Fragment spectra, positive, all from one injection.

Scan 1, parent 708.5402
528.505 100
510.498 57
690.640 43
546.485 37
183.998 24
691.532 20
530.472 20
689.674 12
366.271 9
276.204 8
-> Ion formula probably C41H74NO8+. This scan alone may not settle the call. Some main peaks are unassigned, so the spectrum may be mixed. RT 17.9 min.

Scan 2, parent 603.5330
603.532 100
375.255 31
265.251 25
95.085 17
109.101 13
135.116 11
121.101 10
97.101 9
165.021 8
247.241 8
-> Ion formula probably C39H71O4+. Confidence 0.52. RT 18.0 min.
Annotated peaks: 95.085 = C7H11+; 97.101 = C7H13+; 109.101 = C8H13+; 121.101 = C9H13+; 135.116 = C10H15+; 247.241 = C18H31+; 265.251 = C18H33O+; 603.532 = C39H71O4+ (precursor)

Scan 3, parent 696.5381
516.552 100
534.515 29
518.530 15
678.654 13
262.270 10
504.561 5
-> Likely inorganic or metal-containing ion. Confidence 0.65. RT 17.7 min.

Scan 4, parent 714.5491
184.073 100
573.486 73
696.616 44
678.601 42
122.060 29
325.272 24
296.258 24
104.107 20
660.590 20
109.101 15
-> By mass alone: 122.060 C7H8NO+, 109.101 C8H13+, 104.107 C5H14NO+. Formula: undetermined. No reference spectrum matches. RT 18.0 min.

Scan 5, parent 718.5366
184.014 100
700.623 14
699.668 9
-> Ion formula probably C39H77NO8P+. This scan alone may not settle the call. RT 17.9 min.

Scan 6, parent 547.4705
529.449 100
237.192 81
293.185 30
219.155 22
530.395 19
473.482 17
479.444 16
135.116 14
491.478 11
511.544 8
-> Ion formula C35H63O4+; adduct and structure open. This scan alone may not settle the call. Some main peaks are unassigned, so the spectrum may be mixed. RT 17.5 min.

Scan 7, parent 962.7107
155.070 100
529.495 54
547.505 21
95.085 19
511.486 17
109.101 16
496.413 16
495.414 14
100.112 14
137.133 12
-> By mass alone: 155.070 C8H11O3+, 109.101 C8H13+, 100.112 C6H14N+, 95.085 C7H11+. Formula: undetermined. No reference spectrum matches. RT 17.7 min.

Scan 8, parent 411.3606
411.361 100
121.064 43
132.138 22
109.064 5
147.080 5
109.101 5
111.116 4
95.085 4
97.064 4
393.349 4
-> C29H47O+; most likely C29H46O as [M+H]+. No structure assigned. Confidence 0.84. RT 18.4 min.
Annotated peaks: 95.085 = C7H11+; 97.064 = C6H9O+; 109.064 = C7H9O+; 109.101 = C8H13+; 111.116 = C8H15+; 121.064 = C8H9O+; 147.080 = C10H11O+; 393.349 = C29H45+; 411.361 = C29H47O+ (precursor)
Structure candidates for C29H46O [M+H]+, most likely first: CCC(CCC(C)C1CCC2C3CC=C4CC(=O)C=CC4(C)C3CCC12C)C(C)C: 0.48; 5DFB5B8A-B23B-476A-A16D-E3081D5A7195, CCC(CCC(C)C1CCC2C3CCC4=CC=CC(=O)C4(C)C3CCC12C)C(C)C: 0.05; something else: 0.47

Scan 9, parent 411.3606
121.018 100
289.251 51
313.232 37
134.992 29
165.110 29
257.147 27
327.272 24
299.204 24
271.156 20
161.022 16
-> Ion formula C29H47O+; adduct and structure open. This scan alone may not settle the call. Some main peaks are unassigned, so the spectrum may be mixed. RT 18.2 min.

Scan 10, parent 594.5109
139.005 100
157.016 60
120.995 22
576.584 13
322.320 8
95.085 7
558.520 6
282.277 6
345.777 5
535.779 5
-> Likely inorganic or metal-containing ion. This scan alone may not settle the call. Confidence 0.78. RT 17.6 min.

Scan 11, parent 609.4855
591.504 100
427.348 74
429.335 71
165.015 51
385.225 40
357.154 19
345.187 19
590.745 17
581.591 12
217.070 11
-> Ion formula probably C40H65O4+. This scan alone may not settle the call. Some main peaks are unassigned, so the spectrum may be mixed. RT 17.5 min.

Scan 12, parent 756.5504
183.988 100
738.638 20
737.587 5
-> Ion formula C42H79NO8P+; adduct and structure open. This scan alone may not settle the call. RT 17.6 min.

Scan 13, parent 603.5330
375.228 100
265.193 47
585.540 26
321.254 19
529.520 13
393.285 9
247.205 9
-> Ion formula probably C39H71O4+. This scan alone may not settle the call. Some main peaks are unassigned, so the spectrum may be mixed. RT 18.0 min.

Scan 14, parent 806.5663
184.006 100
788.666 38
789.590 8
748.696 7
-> Ion formula probably C46H81NO8P+. This scan alone may not settle the call. Confidence 0.70. RT 17.9 min.

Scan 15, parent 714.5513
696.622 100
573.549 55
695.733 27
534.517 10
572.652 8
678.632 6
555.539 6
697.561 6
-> Ion formula probably C40H76NO9+. This scan alone may not settle the call. Some main peaks are unassigned, so the spectrum may be mixed. RT 17.8 min.

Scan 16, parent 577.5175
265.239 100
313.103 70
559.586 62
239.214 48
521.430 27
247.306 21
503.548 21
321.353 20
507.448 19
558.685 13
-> Ion formula C37H69O4+; adduct and structure open. This scan alone may not settle the call. RT 17.9 min.

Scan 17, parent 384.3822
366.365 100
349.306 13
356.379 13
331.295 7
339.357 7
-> Ion formula probably C24H50NO2+. Some main peaks are unassigned, so the spectrum may be mixed. RT 18.2 min.

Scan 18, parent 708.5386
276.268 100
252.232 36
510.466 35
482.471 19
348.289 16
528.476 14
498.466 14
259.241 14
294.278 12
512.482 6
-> A weak lead: HexCer 35:4;O2, C41H73NO8, [M+H]+. Confidence 0.64. RT 17.7 min.
Annotated peaks: 252.232 = C16H30NO+; 259.241 = C19H31+; 276.268 = C19H34N+; 294.278 = C19H36NO+; 348.289 = C22H38NO2+; 482.471 = C34H60N+; 498.466 = C34H60NO+; 510.466 = C35H60NO+; 512.482 = C35H62NO+; 528.476 = C35H62NO2+

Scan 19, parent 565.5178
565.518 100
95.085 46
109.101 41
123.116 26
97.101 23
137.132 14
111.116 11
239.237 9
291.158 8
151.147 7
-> Ion formula probably C36H69O4+. RT 17.7 min.
Annotated peaks: 95.085 = C7H11+; 97.101 = C7H13+; 109.101 = C8H13+; 111.116 = C8H15+; 123.116 = C9H15+; 137.132 = C10H17+; 151.147 = C11H19+; 239.237 = C16H31O+; 565.518 = C36H69O4+ (precursor)

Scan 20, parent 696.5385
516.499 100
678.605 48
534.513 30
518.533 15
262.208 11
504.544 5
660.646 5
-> Likely the lipid HexCer 34:3;O2 (C40H73NO8, [M+H]+). This scan alone may not settle the call. Confidence 0.80. RT 17.8 min.
Annotated peaks: 516.499 = C31H66NO4+; 534.513 = C39H66+•

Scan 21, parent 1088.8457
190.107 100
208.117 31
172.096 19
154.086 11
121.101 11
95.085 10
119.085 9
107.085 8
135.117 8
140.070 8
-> By mass alone: 172.096 C8H14NO3+, 154.086 C8H12NO2+, 140.070 C7H10NO2+, 135.117 C10H15+, 121.101 C9H13+, 119.085 C9H11+, 107.085 C8H11+, 95.085 C7H11+. Formula: undetermined. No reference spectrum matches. RT 17.4 min.

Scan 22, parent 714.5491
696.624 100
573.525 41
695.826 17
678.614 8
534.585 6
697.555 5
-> Ion formula probably C40H76NO9+. This scan alone may not settle the call. Some main peaks are unassigned, so the spectrum may be mixed. RT 18.0 min.

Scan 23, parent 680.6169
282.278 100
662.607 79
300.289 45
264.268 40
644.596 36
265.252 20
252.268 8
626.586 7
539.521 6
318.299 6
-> Likely the lipid Cer 42:2;O4 (C42H81NO5, [M+H]+). Confidence 0.78. RT 17.5 min.
Annotated peaks: 252.268 = C17H34N+; 264.268 = C18H34N+; 265.252 = C18H33O+; 282.278 = C18H36NO+; 300.289 = C18H38NO2+; 318.299 = C18H40NO3+; 626.586 = C42H76NO2+; 644.596 = C42H78NO3+; 662.607 = C42H80NO4+

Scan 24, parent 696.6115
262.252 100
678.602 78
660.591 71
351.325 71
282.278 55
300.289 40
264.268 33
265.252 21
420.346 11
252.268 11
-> A weak lead: Cer 42:2;O5, C42H81NO6, [M+H]+. Confidence 0.71. RT 18.1 min.
Annotated peaks: 252.268 = C17H34N+; 262.252 = C18H32N+; 264.268 = C18H34N+; 265.252 = C18H33O+; 282.278 = C18H36NO+; 300.289 = C18H38NO2+; 351.325 = C23H43O2+; 660.591 = C42H78NO4+; 678.602 = C42H80NO5+

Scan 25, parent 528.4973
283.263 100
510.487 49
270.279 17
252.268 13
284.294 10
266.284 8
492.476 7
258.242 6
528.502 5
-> A weak lead: Cer 32:0;O3, C32H65NO4, [M+H]+. Confidence 0.62. RT 18.3 min.
Annotated peaks: 252.268 = C17H34N+; 258.242 = C15H32NO2+; 266.284 = C18H36N+; 270.279 = C17H36NO+; 283.263 = C18H35O2+; 284.294 = C18H38NO+; 492.476 = C32H62NO2+; 510.487 = C32H64NO3+; 528.502 = C32H66NO4+ (precursor)

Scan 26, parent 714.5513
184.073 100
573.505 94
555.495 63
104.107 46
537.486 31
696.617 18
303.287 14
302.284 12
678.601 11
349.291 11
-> By mass alone: 104.107 C5H14NO+. Formula: undetermined. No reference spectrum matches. RT 17.8 min.

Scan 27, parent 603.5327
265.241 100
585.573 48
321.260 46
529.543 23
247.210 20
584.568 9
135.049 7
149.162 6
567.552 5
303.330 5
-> Ion formula probably C39H71O4+. RT 17.8 min.

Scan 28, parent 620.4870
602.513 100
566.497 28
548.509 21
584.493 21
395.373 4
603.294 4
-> Ion formula C37H66NO6+; adduct and structure open. This scan alone may not settle the call. Some main peaks are unassigned, so the spectrum may be mixed. RT 18.3 min.

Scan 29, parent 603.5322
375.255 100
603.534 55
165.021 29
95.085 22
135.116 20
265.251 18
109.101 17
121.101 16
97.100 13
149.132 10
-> Ion formula probably C39H71O4+. RT 18.1 min.

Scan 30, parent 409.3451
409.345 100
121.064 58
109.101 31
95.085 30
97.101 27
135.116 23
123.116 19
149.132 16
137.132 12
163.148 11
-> C29H45O+; most likely C29H44O as [M+H]+. No structure assigned. Likely class: Steroids and steroid derivatives. Confidence 0.87. RT 17.5 min.
Annotated peaks: 95.085 = C7H11+; 97.101 = C7H13+; 109.101 = C8H13+; 121.064 = C8H9O+; 123.116 = C9H15+; 135.116 = C10H15+; 137.132 = C10H17+; 149.132 = C11H17+; 163.148 = C12H19+; 409.345 = C29H45O+ (precursor)
Structure candidates for C29H44O [M+H]+, most likely first: C=C(C)C(CC)CCC(C)C1CCC2C3CCC4=CC(=O)C=CC4(C)C3CCC12C (in silico): 0.15; something else: 0.85

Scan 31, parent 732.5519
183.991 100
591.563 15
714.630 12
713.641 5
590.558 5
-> Ion formula probably C40H79NO8P+. This scan alone may not settle the call. Confidence 0.80. RT 18.3 min.
Annotated peaks: 183.991 = C7H5O4P+•

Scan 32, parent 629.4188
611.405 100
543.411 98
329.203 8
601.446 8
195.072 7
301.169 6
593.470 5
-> C41H57O5+; most likely C41H56O5 as [M+H]+. No structure assigned. This scan alone may not settle the call. Confidence 0.71. RT 17.8 min.
Annotated peaks: 611.405 = C41H55O4+
Structure candidates for C41H56O5 [M+H]+, most likely first: CC1(C)CCCC2(C)C3CC(=O)C45CC(CC6CC7=C(C8CC9C(C)(C=O)CCCC9(C)CC8CC7=O)C4O6)OC=C5C3CCC12 (in silico): 0.09; CC1(C)CCCC2(C)CC3CC(=O)C4=C(C3CC12)C1OC(C4)CC2CC13C(=O)CC1C(CCC4C(C)(C)CCC(=O)C14C)C3=CO2 (in silico): 0.03; something else: 0.88

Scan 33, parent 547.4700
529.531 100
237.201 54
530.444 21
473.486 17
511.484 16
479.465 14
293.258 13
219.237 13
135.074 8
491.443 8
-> Ion formula C35H63O4+; adduct and structure open. This scan alone may not settle the call. Some main peaks are unassigned, so the spectrum may be mixed. RT 17.7 min.

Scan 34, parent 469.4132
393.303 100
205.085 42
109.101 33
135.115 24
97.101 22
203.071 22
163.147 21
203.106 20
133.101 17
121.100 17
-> Ion formula C31H53N2O+; adduct and structure open. This scan alone may not settle the call. RT 18.2 min.

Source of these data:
Source given for the study: soil microbial community
Mass spectrometer: LTQ Orbitrap Velos Pro
Time: 0 min after wet-up
Treatment: dry soil, no rewetting
Method: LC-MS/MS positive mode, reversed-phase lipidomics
Material: arid grassland soil
Study: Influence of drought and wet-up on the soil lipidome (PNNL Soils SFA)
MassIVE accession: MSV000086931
